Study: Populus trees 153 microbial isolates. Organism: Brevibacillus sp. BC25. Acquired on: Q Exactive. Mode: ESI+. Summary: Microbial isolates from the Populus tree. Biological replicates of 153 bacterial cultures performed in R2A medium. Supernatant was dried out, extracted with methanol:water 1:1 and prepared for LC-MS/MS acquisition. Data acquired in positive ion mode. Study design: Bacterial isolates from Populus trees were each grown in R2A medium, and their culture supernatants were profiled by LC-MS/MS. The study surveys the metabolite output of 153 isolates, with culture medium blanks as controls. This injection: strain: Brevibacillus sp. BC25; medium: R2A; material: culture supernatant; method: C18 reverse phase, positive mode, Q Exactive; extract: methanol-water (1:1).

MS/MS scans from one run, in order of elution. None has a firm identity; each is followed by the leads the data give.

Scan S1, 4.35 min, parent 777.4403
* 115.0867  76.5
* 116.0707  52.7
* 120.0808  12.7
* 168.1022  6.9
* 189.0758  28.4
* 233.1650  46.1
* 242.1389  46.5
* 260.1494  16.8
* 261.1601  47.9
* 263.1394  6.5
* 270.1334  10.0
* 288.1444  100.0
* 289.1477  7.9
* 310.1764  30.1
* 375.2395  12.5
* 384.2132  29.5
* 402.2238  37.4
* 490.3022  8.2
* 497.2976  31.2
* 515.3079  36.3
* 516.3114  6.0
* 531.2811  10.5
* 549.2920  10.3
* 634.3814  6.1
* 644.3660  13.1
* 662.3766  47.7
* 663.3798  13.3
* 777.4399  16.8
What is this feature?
Small ions: 168.1022 C9H14NO2+, 116.0707 C5H10NO2+, 115.0867 C5H11N2O+.

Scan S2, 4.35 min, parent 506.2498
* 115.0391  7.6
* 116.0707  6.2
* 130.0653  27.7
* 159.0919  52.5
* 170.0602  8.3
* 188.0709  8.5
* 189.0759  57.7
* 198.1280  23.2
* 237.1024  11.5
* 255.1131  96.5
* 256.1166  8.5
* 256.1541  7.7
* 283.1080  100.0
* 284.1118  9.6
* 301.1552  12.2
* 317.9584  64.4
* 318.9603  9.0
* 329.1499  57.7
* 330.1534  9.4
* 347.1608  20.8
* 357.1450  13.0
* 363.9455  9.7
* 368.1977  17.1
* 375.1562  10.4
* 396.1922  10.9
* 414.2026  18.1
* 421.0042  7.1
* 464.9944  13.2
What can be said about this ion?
Small ions: 159.0919 C10H11N2+, 130.0653 C9H8N+, 116.0707 C5H10NO2+, 115.0391 C5H7O3+.

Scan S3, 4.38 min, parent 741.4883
* 143.1181  25.0 "C7H15N2O+"
* 171.1131  34.4 "C8H15N2O2+"
* 185.1286  35.4 "C9H17N2O2+"
* 199.1443  16.3 "C10H19N2O2+"
* 217.1550  53.8 "C10H21N2O3+"
* 242.1502  47.5 "C11H20N3O3+"
* 256.1659  100.0 "C12H22N3O3+"
* 270.1817  47.2 "C13H24N3O3+"
* 284.1972  15.9 "C14H26N3O3+"
* 310.2127  25.0 "C16H28N3O3+"
* 313.1873  36.8 "C14H25N4O4+"
* 313.2241  14.6 "C15H29N4O3+"
* 327.2032  48.1
* 327.2395  47.0 "C16H31N4O3+"
* 341.2189  48.6
* 355.2345  53.1
* 369.2500  16.3
* 381.2504  30.7
* 398.2766  34.6
* 409.2814  38.9
* 412.2561  24.3
* 426.2718  84.7
* 440.2875  20.4
* 454.3030  23.3
* 480.3194  37.0 "C24H42N5O5+"
* 497.3451  27.3
* 525.3401  63.1 "C25H45N6O6+"
* 624.4089  26.1
Annotation?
Tentatively CCC(C)C(NC(=O)C(C)NC(=O)C(C)NC(=O)CNC(=O)C(CC(C)C)NC(=O)C(NC(=O)C(N)C(C)C)C(C)C)C(=O)NC(C(=O)O)C(C)C or a related isomer (C35H64N8O9, [M+H]+). Class: Polypeptides. Estimated probability 0.50.

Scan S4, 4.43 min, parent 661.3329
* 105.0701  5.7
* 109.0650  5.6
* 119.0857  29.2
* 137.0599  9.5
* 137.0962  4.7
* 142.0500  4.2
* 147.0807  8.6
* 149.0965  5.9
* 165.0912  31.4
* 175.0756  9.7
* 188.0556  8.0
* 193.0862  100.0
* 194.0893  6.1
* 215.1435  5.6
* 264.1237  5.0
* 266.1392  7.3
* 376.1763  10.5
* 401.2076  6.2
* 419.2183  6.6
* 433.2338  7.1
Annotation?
Small ions: 149.0965 C10H13O+, 119.0857 C9H11+, 109.0650 C7H9O+, 105.0701 C8H9+. Ranked ion formulas (unconfirmed): C34H49N2O11+ 0.26.

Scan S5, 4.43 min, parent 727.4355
* 171.1130  6.7 "C8H15N2O2+"
* 189.1235  7.5 "C8H17N2O3+"
* 199.1078  5.2 "C9H15N2O3+"
* 256.1295  46.8 "C11H18N3O4+"
* 341.2188  13.2
* 369.2137  100.0
* 370.2170  10.4
* 422.2401  4.1
* 440.2509  78.4
* 441.2539  11.4
* 539.3189  6.9 "C25H43N6O7+"
Annotation?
Likely formula C33H58N8O10 ([M+H]+, ion C33H59N8O10+). Estimated probability 0.84.

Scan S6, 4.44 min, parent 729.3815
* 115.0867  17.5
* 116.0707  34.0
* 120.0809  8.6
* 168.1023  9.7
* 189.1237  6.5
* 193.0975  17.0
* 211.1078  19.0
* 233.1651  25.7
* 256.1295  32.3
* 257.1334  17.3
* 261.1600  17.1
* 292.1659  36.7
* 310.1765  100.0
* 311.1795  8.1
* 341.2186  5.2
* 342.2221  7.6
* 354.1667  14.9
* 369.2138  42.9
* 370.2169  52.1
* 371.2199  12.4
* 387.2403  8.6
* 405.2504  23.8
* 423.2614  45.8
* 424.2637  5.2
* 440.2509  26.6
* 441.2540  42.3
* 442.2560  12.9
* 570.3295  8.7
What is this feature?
Small ions: 168.1023 C9H14NO2+, 116.0707 C5H10NO2+, 115.0867 C5H11N2O+.

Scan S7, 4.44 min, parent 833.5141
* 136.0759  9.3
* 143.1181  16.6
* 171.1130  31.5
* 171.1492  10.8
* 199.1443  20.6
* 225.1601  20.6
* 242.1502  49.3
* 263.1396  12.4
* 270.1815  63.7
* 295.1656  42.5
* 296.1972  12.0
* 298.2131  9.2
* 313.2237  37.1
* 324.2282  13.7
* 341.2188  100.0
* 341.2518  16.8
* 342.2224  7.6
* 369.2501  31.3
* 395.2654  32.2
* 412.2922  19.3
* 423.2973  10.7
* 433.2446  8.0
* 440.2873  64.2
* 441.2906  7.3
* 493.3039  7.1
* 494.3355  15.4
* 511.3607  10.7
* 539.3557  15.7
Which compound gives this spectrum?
Small ions: 171.1492 C9H19N2O+, 171.1130 C8H15N2O2+, 143.1181 C7H15N2O+, 136.0759 C8H10NO+.

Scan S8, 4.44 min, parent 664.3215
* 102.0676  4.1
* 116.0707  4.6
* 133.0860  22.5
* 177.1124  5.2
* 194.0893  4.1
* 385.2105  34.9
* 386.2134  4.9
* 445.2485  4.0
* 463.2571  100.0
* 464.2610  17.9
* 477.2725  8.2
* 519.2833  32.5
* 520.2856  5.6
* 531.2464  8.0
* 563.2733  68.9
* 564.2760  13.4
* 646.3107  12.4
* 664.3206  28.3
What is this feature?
Losses from the precursor: H2O to 646.3107. Small ions: 133.0860 C6H13O3+.

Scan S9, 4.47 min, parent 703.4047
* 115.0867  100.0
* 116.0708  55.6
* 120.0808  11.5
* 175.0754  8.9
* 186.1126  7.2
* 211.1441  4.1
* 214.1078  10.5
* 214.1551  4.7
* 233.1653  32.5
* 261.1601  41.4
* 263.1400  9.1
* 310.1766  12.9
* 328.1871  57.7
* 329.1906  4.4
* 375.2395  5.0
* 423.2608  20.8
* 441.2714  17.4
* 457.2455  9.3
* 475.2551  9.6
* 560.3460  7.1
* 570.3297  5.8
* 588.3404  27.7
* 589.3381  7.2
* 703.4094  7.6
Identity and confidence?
Small ions: 116.0708 C5H10NO2+, 115.0867 C5H11N2O+.

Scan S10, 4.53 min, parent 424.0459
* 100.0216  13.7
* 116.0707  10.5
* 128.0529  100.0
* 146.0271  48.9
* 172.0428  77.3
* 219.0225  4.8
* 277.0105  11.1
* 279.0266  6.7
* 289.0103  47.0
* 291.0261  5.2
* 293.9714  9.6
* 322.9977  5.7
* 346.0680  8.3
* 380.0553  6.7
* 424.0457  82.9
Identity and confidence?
Small ions: 116.0707 C5H10NO2+. Ranked ion formulas (unconfirmed): C16H14N3O9S+ 0.22; C19H15NNaO7S+ 0.19.

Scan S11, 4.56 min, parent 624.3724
* 199.1079  11.9 "C9H15N2O3+"
* 242.1501  16.6 "C11H20N3O3+"
* 270.1451  99.7 "C12H20N3O4+"
* 271.1490  6.1
* 355.2346  5.2 "C17H31N4O4+"
* 383.2293  100.0 "C18H31N4O5+"
* 384.2326  11.1
* 454.2664  46.1 "C21H36N5O6+"
* 455.2694  6.9
What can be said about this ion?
Likely formula C29H49N7O8 ([M+H]+, ion C29H50N7O8+). Estimated probability 0.86.

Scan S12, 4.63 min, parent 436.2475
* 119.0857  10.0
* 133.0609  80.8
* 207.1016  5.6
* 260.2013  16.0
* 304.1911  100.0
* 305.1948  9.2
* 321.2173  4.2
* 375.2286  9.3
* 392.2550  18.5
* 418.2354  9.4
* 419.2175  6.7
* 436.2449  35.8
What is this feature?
Ranked ion formulas (unconfirmed): C19H38N3O6S+ 0.65. Top candidate: [M+H]+ of C19H37N3O6S. Assuming C19H38N3O6S+: main product ions: 321.2173 C18H29N2O3+, 304.1911 C18H26NO3+, 260.2013 C17H26NO+, 207.1016 C12H15O3+, 133.0609 C4H9N2O3+, 119.0857 C9H11+.

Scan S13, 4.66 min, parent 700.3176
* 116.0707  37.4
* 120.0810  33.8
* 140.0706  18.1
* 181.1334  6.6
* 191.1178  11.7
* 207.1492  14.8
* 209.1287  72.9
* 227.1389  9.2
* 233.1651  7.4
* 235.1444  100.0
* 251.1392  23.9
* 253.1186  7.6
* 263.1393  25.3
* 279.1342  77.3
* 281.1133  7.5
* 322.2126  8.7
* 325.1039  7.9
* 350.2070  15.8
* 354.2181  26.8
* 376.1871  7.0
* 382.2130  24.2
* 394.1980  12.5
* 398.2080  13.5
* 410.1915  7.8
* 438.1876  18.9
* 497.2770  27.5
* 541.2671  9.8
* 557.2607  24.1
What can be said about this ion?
Small ions: 140.0706 C7H10NO2+, 116.0707 C5H10NO2+.

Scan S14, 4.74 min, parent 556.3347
* 171.1495  11.7 "C9H19N2O+"
* 199.1442  13.5 "C10H19N2O2+"
* 217.1550  22.0 "C10H21N2O3+"
* 241.1185  26.7 "C11H17N2O4+"
* 312.1922  13.4 "C15H26N3O4+"
* 340.1872  100.0 "C16H26N3O5+"
* 341.1910  8.9
Identity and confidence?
Ion formula probably C26H46N5O8+. Estimated probability 0.57.

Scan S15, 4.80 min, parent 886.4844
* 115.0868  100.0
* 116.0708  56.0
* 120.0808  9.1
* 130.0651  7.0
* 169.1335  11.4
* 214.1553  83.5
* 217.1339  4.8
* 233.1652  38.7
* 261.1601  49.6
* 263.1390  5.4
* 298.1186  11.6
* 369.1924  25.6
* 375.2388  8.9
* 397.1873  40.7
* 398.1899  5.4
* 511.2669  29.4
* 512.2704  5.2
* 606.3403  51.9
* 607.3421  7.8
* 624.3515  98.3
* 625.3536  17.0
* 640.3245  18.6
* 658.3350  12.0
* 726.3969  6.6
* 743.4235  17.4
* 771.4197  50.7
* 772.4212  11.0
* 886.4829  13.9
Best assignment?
Small ions: 169.1335 C9H17N2O+, 130.0651 C9H8N+, 116.0708 C5H10NO2+, 115.0868 C5H11N2O+.
